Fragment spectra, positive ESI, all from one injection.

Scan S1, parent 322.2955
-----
151.097[100] "C6H15O4+ loss of C11H25N"
89.060[77]
305.269[52] "C17H37O4+ loss of NH3"
57.071[31] "C4H9+"
157.142[28]
133.086[24]
156.138[19] "C9H18NO+ loss of C8H22O3"
71.086[17] "C5H11+"
85.102[15] "C6H13+"
100.076[14]
107.071[6] "C4H11O3+"
58.074[6]
60.056[5]
101.079[5]
99.118[4]
226.955[2]
82.946[2]
101.060[2]
-----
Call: [M+NH4]+ of C17H36O4; probably 2-[2-(2-undecoxyethoxy)ethoxy]ethanol, CCCCCCCCCCCOCCOCCOCCO or a near isomer. It comes off at 30.8 min.
Chance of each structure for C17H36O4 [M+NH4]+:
- 2-[2-(2-undecoxyethoxy)ethoxy]ethanol, CCCCCCCCCCCOCCOCCOCCO 0.70
- not listed 0.30

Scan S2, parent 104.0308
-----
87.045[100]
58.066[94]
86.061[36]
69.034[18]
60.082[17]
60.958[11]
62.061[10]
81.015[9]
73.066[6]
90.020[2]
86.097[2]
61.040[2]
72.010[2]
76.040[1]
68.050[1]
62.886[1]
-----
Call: No annotation. It comes off at 30.6 min.

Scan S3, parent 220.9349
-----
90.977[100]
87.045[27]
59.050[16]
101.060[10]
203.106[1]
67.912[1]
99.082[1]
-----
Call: Unknown. It comes off at 28.0 min.

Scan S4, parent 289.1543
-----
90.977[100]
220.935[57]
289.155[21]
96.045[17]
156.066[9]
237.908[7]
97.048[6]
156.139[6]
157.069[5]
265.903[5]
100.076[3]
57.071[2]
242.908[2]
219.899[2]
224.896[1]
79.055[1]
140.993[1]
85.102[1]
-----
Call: Ion formula probably C12H27NaO4P+. Much of the strong signal is not assigned to this ion. It comes off at 27.8 min.

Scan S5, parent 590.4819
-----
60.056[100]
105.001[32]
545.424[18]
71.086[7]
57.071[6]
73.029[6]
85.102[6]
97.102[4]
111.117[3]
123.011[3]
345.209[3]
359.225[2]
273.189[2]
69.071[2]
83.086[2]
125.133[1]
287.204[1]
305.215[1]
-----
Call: Losses from the precursor: C2H7N to 545.424. Small ions: 85.102 C6H13+. It comes off at 42.8 min.

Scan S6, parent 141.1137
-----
141.114[100] "C6H13N4+ (precursor)"
112.087[34] "C5H10N3+ loss of CH3N"
85.077[16] "C4H9N2+ loss of C2H4N2"
98.072[13] "C4H8N3+ loss of C2H5N"
71.061[4] "C3H7N2+ loss of C3H6N2"
116.973[2]
100.113[2]
58.066[1]
95.086[1]
83.086[1]
-----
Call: [M+H]+ of C6H12N4, probably Methenamine, C1N2CN3CN1CN(C2)C3. It comes off at 36.1 min.
Chance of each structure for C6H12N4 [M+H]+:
- Methenamine, C1N2CN3CN1CN(C2)C3 0.73
- not listed 0.27

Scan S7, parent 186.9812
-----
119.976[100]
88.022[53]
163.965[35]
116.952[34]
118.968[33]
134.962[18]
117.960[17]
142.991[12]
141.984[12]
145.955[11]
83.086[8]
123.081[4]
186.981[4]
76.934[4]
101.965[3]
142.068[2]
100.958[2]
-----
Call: Likely inorganic or metal-containing ion. It comes off at 41.1 min.

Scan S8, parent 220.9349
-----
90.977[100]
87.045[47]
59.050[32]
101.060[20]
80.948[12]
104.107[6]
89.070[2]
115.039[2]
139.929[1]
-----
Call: Unassigned. It comes off at 39.8 min.

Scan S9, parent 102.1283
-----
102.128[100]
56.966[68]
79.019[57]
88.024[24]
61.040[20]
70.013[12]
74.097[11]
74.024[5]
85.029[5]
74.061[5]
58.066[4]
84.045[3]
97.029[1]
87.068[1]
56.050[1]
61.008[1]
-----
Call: Ion formula probably C6H16N+. The call may need more than this one scan. Much of the strong signal is not assigned to this ion. It comes off at 29.3 min.

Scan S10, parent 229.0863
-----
229.086[100] "C14H13O3+ (precursor)"
201.091[16] "C13H13O2+ loss of CO"
60.045[10]
131.049[9] "C9H7O+ loss of C5H6O2"
164.967[3]
141.070[2] "C11H9+ loss of C3H4O3"
163.940[2]
186.068[2] "C12H10O2+•"
183.081[2] "C13H11O+ loss of CH2O2"
95.086[2]
61.049[1]
169.065[1] "C12H9O+ loss of C2H4O2"
179.049[1] "C13H7O+ loss of CH6O2"
164.942[1]
176.151[1]
57.071[1]
163.965[1]
119.976[1]
-----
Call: Tentatively Desmethoxyyangonin, COc1cc(C=Cc2ccccc2)oc(=O)c1 (C14H12O3, [M+H]+). It comes off at 30.2 min.
Chance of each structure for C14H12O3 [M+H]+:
- Desmethoxyyangonin, COc1cc(C=Cc2ccccc2)oc(=O)c1 0.53
- not listed 0.47

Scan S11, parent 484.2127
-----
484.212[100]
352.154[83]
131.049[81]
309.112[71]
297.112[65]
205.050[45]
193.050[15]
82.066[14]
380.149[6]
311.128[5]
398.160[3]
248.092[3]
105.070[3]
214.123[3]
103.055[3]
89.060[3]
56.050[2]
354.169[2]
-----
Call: Candidate ion formulas, none certain: C30H30NO5+ (83% of fragment height). The first would be C30H29NO5 as [M+H]+. If C30H30NO5+: assigned ions: 352.154 C21H22NO4+, 311.128 C19H19O4+, 309.112 C19H17O4+, 297.112 C18H17O4+, 205.050 C11H9O4+, 193.050 C10H9O4+, 131.049 C9H7O+, 82.066 C5H8N+. It comes off at 36.3 min.

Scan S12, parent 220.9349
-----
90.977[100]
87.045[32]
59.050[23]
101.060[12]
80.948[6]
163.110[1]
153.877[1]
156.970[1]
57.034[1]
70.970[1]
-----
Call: No annotation. It comes off at 34.6 min.

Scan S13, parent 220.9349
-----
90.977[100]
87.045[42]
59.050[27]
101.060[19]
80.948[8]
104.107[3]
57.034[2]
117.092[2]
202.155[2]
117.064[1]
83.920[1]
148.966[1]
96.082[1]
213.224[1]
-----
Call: No confident match or formula. It comes off at 36.4 min.

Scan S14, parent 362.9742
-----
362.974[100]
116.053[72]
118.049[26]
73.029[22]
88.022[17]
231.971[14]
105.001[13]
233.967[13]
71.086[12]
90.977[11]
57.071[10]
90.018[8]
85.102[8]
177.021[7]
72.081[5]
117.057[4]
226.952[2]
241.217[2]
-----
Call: Small ions: 85.102 C6H13+, 72.081 C4H10N+. It comes off at 33.4 min.

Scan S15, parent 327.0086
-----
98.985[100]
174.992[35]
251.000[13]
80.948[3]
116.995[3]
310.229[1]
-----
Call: Ion formula probably C9H19Cl3O4P+. It comes off at 29.2 min.

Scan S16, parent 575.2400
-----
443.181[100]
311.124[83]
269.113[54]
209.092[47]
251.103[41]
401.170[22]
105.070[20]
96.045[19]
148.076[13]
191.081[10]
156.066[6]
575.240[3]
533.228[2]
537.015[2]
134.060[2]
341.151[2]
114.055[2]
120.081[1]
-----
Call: Small ions: 156.066 C7H10NO3+, 148.076 C9H10NO+, 105.070 C8H9+, 96.045 C5H6NO+. Candidate ion formulas, none certain: C32H35N2O8+ (87% of fragment height). It comes off at 30.1 min.

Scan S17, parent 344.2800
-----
164.079[100]
163.076[87] "C10H11O2+ loss of C9H27NO2"
277.217[67] "C18H29O2+ loss of CH9NO2"
105.034[42] "C7H5O+"
309.243[37] "C19H33O3+ loss of H2O + NH3"
106.037[20]
139.112[18] "C9H15O+"
295.227[16] "C18H31O3+ loss of CH7NO"
99.081[16] "C6H11O+"
291.232[16] "C19H31O2+ loss of 2 H2O + NH3"
81.071[15] "C6H9+"
98.985[14]
83.086[12] "C6H11+"
71.086[12] "C5H11+"
93.071[12] "C7H9+"
121.101[11] "C9H13+"
149.133[11] "C11H17+ loss of C8H21NO4"
151.112[11] "C10H15O+ loss of C9H23NO3"
-----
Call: Ion formula probably C19H38NO4+. It comes off at 30.0 min.

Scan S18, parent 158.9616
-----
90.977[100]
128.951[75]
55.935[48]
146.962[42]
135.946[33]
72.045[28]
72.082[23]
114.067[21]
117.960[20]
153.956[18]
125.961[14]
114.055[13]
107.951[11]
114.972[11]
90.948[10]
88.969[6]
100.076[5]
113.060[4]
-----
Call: Likely inorganic or metal-containing ion. It comes off at 33.6 min.

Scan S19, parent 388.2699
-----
305.211[100] "C19H29O3+ loss of CH9NO3"
125.096[71] "C8H13O+"
81.071[49] "C6H9+"
137.096[48] "C9H13O+"
169.123[42] "C10H17O2+"
97.102[41] "C7H13+"
203.128[40] "C10H19O4+ loss of C10H19NO2"
109.102[37] "C8H13+"
135.081[35] "C9H11O+"
107.086[31] "C8H11+"
109.065[30] "C7H9O+"
253.143[27]
322.215[27] "C19H30O4+•"
95.050[25] "C6H7O+"
153.091[24] "C9H13O2+"
267.160[24]
273.186[20] "C18H25O2+ loss of C2H13NO4"
93.070[19] "C7H9+"
-----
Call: Ion formula probably C20H38NO6+. It comes off at 27.9 min.

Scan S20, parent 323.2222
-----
291.196[100] "C18H27O3+ loss of CH4O"
305.211[19] "C19H29O3+ loss of H2O"
125.096[10] "C8H13O+ loss of C11H18O3"
223.133[8] "C13H19O3+ loss of C6H12O"
273.185[7] "C18H25O2+ loss of CH6O2"
97.102[7] "C7H13+"
203.128[7] "C10H19O4+ loss of C9H12"
69.071[5] "C5H9+"
107.086[4] "C8H11+"
156.138[4]
323.220[3] "C19H31O4+ (precursor)"
93.070[3]
81.070[3]
135.081[3]
79.055[3]
83.086[3]
95.086[3]
67.055[2]
-----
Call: A weak lead: FA 18:4;O2 methyl ester, C19H30O4, [M+H]+. It comes off at 30.9 min.

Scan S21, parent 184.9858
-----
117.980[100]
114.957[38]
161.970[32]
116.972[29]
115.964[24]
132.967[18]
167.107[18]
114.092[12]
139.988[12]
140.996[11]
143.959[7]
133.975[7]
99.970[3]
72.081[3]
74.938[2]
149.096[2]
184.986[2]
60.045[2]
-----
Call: Likely inorganic or metal-containing ion. It comes off at 41.5 min.

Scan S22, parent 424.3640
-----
407.337[100] "C22H47O6+ loss of NH3"
89.060[97]
133.086[57]
239.149[37] "C10H23O6+ loss of C12H27N"
71.086[19] "C5H11+"
57.071[16] "C4H9+"
85.102[16] "C6H13+"
177.112[11]
257.248[6]
73.065[4] "C4H9O+"
151.097[4]
424.363[4] "C22H50NO6+ (precursor)"
195.123[3]
301.274[3]
90.977[3]
99.117[3]
97.102[3]
117.091[3]
-----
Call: [M+NH4]+ of C22H46O6; probably Laureth-5, CCCCCCCCCCCCOCCOCCOCCOCCOCCO or a near isomer. It comes off at 33.1 min.
Chance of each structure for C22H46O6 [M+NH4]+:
- Laureth-5, CCCCCCCCCCCCOCCOCCOCCOCCOCCO 0.75
- not listed 0.25

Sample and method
Species: Piper methysticum
Acquired on: Q Exactive
Material: leaf
Strain: Issa
Study: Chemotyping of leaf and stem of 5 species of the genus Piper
